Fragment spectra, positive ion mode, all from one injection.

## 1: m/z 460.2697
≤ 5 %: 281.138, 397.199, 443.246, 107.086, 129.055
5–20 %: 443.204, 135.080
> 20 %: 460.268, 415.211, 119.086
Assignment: Best ion formula, uncertain: C26H38NO6+. Confidence 0.59. RT = 0.6 min.
Annotated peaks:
  119.086: C9H11+
  135.080: C9H11O+
  281.138: C15H21O5+
  415.211: C24H31O6+ loss of C2H7N
  460.268: C26H38NO6+ (precursor)

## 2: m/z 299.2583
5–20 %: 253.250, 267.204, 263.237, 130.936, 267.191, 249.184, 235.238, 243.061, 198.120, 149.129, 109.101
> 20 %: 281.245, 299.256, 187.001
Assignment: Neutral losses: 2 H2O to 263.237. Fragments with one fitting formula: 109.101 C8H13+. No confident formula. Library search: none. RT = 0.9 min

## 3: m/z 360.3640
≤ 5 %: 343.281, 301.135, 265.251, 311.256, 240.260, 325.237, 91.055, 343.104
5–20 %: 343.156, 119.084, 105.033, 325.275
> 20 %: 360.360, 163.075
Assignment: Composition C25H46N+; not identified further. This scan alone may not settle the call. RT = 1.6 min

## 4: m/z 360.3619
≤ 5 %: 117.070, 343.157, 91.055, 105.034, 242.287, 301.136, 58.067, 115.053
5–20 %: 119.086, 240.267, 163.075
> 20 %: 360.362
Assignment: C25H46N+; most likely C25H46N as [M]+. No structure assigned. Class: Benzene and substituted derivatives. Confidence 0.82. RT = 1.8 min.
Annotated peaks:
  91.055: C7H7+
  117.070: C9H9+
  119.086: C9H11+
  240.267: C16H34N+
  360.362: C25H46N+ (precursor)
Ranked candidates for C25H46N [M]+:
  (4-ethylphenyl)methyl-dimethyl-tetradecylazanium, CCCCCCCCCCCCCC[N+](C)(C)Cc1ccc(CC)cc1 0.44
  something else 0.56

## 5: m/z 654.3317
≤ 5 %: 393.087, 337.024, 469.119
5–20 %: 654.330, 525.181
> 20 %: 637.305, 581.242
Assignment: Tentatively CC(C)(C)c1ccc(OP2(=O)OCC3(CO2)COP(=O)(Oc2ccc(C(C)(C)C)cc2C(C)(C)C)OC3)c(C(C)(C)C)c1 (C33H50O8P2, [M+NH4]+). Confidence 0.63. RT = 2.5 min.
Annotated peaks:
  525.181: C25H35O8P2+
  581.242: C29H43O8P2+ loss of C4H11N
  637.305: C33H51O8P2+ loss of NH3
  654.330: C33H54NO8P2+ (precursor)
Ranked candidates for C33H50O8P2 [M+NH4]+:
  CC(C)(C)c1ccc(OP2(=O)OCC3(CO2)COP(=O)(Oc2ccc(C(C)(C)C)cc2C(C)(C)C)OC3)c(C(C)(C)C)c1 0.63
  something else 0.37

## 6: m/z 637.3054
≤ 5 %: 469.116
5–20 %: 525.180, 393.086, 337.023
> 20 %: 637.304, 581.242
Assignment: Best ion formula, uncertain: C33H51O8P2+. Another ion of the same compound would help confirm this. Confidence 0.76. RT = 2.7 min.
Annotated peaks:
  337.023: C11H15O8P2+
  393.086: C15H23O8P2+
  469.116: C21H27O8P2+
  525.180: C25H35O8P2+
  581.242: C29H43O8P2+ loss of C4H8
  637.304: C33H51O8P2+ (precursor)

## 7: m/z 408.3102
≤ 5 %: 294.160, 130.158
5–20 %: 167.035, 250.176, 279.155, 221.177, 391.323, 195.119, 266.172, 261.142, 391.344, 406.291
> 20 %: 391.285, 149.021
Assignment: C24H42NO4+; most likely C24H38O4 as [M+NH4]+. No structure assigned. RT = 3.1 min

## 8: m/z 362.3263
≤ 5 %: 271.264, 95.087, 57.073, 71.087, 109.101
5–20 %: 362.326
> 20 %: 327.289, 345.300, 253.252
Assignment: Probably MG 17:0, C20H40O4, as [M+NH4]+. Confidence 0.83. RT = 3.1 min.
Annotated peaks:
  253.252: C17H33O+
  271.264: C17H35O2+ loss of C3H9NO2
  327.289: C20H39O3+ loss of H2O + NH3
  345.300: C20H41O4+ loss of NH3
  362.326: C20H44NO4+ (precursor)

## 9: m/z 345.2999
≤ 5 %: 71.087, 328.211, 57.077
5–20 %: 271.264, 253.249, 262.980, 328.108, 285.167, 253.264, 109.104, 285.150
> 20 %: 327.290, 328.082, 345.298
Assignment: Tentatively the lipid MG 17:0 (C20H40O4, [M+H]+). This scan alone may not settle the call. Confidence 0.58. RT = 3.3 min.
Annotated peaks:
  271.264: C17H35O2+ loss of C3H6O2
  327.290: C20H39O3+ loss of H2O
  345.298: C20H41O4+ (precursor)

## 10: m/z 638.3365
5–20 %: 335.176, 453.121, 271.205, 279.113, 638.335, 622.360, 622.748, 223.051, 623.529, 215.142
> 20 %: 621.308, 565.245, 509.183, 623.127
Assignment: Best ion formula, uncertain: C33H54NO7P2+. Confidence 0.59. RT = 4.7 min.
Annotated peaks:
  215.142: C15H19O+
  223.051: C11H12O3P+
  271.205: C19H27O+
  453.121: C21H27O7P2+
  509.183: C25H35O7P2+
  565.245: C29H43O7P2+ loss of C4H11N
  621.308: C33H51O7P2+ loss of NH3
  638.335: C33H54NO7P2+ (precursor)
Ranked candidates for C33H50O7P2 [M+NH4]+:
  CC(C)(C)c1ccc(OP2OCC3(CO2)COP(=O)(Oc2ccc(C(C)(C)C)cc2C(C)(C)C)OC3)c(C(C)(C)C)c1 0.39
  something else 0.61

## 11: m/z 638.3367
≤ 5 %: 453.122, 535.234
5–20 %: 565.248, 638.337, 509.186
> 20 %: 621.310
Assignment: Best ion formula, uncertain: C33H54NO7P2+. Confidence 0.59. RT = 4.9 min.
Annotated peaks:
  509.186: C25H35O7P2+
  565.248: C29H43O7P2+ loss of C4H11N
  621.310: C33H51O7P2+ loss of NH3
  638.337: C33H54NO7P2+ (precursor)
Ranked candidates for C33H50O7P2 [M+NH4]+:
  CC(C)(C)c1ccc(OP2OCC3(CO2)COP(=O)(Oc2ccc(C(C)(C)C)cc2C(C)(C)C)OC3)c(C(C)(C)C)c1 0.39
  something else 0.61

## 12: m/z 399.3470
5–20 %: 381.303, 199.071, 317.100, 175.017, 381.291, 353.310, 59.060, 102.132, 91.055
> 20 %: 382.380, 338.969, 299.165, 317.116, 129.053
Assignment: Fragments with one fitting formula: 91.055 C7H7+, 59.060 C2H7N2+. No confident formula. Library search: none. RT = 5.1 min

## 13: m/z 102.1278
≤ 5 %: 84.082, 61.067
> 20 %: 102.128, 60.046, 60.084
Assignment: Best ion formula, uncertain: C6H16N+. RT = 5.2 min

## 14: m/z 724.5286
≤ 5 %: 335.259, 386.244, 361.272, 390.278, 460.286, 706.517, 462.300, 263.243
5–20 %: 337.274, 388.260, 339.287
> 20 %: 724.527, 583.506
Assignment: Tentatively the lipid PE O-36:5 (C41H74NO7P, [M+H]+). Confidence 0.64. RT = 6.4 min.
Annotated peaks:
  335.259: C21H35O3+
  337.274: C21H37O3+
  361.272: C23H37O3+
  386.244: C20H37NO4P+
  388.260: C20H39NO4P+
  583.506: C39H67O3+
  724.527: C41H75NO7P+ (precursor)

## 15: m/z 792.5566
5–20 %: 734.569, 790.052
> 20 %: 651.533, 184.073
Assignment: Best ion formula, uncertain: C45H79NO8P+. Class: Glycerophospholipids. Confidence 0.84. RT = 6.6 min.
Annotated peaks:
  184.073: C5H15NO4P+
  651.533: C43H71O4+

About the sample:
Organism: Mus musculus
This injection: method: positive mode; genotype: mdx/mTR mutant; health: muscular dystrophy model; material: tibialis anterior skeletal muscle
Dataset: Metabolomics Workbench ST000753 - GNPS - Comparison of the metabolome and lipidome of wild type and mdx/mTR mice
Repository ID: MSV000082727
